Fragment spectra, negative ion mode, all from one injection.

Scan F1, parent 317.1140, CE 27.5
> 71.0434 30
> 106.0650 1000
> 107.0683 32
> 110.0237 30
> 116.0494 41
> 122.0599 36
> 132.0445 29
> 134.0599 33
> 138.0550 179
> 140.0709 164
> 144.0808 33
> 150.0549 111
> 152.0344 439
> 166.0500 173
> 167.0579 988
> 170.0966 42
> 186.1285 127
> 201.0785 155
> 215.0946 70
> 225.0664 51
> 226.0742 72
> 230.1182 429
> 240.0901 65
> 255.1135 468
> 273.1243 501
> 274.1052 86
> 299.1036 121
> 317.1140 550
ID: Losses from the precursor: H2O to 299.1036, CO2 to 273.1243. Small ions: 167.0579 C6H7N4O2-.

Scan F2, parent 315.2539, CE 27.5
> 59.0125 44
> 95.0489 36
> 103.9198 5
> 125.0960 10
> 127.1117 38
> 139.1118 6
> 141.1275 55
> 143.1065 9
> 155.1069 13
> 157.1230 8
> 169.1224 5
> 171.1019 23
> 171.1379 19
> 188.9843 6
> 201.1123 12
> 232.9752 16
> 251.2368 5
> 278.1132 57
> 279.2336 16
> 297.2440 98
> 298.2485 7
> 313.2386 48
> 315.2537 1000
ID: Tentative composition C18H35O4-. This spectrum alone may not be enough to confirm it.

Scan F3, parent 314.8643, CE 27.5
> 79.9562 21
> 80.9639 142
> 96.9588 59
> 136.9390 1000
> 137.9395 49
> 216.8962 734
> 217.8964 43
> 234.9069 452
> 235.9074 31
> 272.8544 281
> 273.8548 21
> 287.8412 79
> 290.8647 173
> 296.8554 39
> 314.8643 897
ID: Likely inorganic or metal-containing ion. Confidence 0.80.

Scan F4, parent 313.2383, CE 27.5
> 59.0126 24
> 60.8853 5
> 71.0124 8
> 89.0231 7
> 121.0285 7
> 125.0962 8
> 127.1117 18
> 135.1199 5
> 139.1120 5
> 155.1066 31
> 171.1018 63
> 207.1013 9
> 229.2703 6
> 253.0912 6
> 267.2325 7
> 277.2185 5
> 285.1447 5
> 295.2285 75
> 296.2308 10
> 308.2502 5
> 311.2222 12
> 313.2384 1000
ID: Tentative composition C18H33O4-. This spectrum alone may not be enough to confirm it.

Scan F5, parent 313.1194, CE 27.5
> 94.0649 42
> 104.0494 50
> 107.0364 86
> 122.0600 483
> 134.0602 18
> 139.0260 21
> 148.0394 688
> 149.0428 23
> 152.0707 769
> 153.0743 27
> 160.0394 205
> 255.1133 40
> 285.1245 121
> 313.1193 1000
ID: Losses from the precursor: CO to 285.1245. Small ions: 107.0364 C4H3N4-.

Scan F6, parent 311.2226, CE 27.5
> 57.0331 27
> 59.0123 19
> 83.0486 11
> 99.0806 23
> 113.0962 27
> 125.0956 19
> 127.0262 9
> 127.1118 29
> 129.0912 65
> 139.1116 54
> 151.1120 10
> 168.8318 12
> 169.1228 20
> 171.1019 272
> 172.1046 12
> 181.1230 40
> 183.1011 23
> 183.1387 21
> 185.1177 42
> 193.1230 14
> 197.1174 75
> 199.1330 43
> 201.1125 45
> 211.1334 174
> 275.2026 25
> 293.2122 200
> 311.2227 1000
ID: Tentative composition C18H31O4-. This spectrum alone may not be enough to confirm it. Confidence 0.84.
Peaks:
  311.2227 = C18H31O4- (precursor)
  293.2122 = C18H29O3- loss of H2O
  275.2026 = C18H27O2- loss of 2 H2O
  211.1334 = C12H19O3- loss of C6H12O
  201.1125 = C10H17O4- loss of C8H14
  193.1230 = C12H17O2- loss of C6H14O2
  185.1177 = C10H17O3- loss of C8H14O
  183.1387 = C11H19O2- loss of C7H12O2
  181.1230 = C11H17O2- loss of C7H14O2
  171.1019 = C9H15O3- loss of C9H16O
  169.1228 = C10H17O2- loss of C8H14O2
  99.0806 = C6H11O-

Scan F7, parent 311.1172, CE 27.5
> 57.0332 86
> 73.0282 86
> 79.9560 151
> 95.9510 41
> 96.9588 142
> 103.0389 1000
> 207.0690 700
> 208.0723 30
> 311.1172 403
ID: Tentative formulas, best first: C13H19N4O3S- 0.09.

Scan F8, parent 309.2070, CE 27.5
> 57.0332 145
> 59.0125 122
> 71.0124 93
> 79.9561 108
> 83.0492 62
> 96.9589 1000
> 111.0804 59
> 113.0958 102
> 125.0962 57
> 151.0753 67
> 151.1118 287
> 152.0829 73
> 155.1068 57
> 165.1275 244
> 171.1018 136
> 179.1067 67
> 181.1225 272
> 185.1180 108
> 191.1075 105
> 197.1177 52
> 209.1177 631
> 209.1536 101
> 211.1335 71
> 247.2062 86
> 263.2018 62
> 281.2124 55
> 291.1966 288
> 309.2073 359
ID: Tentative composition C18H29O4-. This spectrum alone may not be enough to confirm it.

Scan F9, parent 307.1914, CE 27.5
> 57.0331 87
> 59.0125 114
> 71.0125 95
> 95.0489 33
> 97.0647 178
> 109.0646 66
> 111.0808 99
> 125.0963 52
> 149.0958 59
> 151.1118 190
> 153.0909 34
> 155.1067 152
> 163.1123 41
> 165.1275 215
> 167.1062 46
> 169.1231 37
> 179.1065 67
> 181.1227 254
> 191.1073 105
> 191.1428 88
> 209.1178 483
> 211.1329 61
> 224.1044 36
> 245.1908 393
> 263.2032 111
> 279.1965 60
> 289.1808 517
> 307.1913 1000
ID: Losses from the precursor: H2O to 289.1808, CO to 279.1965, CO2 to 263.2032. Small ions: 169.1231 C10H17O2-.

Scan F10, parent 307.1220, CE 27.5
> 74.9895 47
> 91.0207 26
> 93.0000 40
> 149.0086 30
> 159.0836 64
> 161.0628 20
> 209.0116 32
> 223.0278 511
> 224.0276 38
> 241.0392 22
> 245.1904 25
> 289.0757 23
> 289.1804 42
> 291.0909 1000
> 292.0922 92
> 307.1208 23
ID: Tentative formulas, best first: C13H23O6S- 0.25; C16H20ClN2O2- 0.09.

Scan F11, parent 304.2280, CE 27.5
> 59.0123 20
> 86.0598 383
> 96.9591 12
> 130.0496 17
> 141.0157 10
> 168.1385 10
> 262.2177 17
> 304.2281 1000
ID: Ion C19H30NO2-, likely [M-H]- of C19H31NO2; structure open.

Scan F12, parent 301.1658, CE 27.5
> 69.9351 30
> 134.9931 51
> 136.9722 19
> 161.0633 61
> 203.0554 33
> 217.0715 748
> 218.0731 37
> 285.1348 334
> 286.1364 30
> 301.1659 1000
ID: Tentative formulas, best first: C15H25O6- 0.78. The first would be C15H26O6 as [M-H]-. Under C15H25O6-: fragment formulas: 285.1348 C14H21O6-, 217.0715 C9H13O6-, 203.0554 C8H11O6-, 134.9931 C3H3O6-.

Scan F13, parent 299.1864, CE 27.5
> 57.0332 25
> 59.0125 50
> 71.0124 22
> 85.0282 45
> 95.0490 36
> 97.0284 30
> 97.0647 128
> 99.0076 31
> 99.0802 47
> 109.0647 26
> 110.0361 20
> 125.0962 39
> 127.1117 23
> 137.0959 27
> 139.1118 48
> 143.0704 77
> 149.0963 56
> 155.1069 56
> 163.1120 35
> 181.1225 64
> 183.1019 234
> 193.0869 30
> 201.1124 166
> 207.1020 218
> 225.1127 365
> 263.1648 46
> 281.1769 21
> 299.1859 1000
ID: Ion C16H27O5-, likely [M-H]- of C16H28O5; structure open.

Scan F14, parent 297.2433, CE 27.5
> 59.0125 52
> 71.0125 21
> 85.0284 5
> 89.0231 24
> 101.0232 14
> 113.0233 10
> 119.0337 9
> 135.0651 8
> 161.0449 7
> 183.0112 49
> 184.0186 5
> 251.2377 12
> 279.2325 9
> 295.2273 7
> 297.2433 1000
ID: Ion formula C18H33O3-; adduct and structure open.

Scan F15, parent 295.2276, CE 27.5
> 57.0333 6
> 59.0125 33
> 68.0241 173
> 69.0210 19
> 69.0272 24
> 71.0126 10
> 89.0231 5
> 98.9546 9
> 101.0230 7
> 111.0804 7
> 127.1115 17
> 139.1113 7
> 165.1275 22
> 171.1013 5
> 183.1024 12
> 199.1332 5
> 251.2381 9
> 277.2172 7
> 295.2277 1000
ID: Tentative composition C18H31O3-.

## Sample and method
Organism listed for the study: Vachellia farnesiana
Instrument: Q Exactive
Dataset: Reference metabolome of Vachellia farnesiana, several tissues, redundant spectra removed
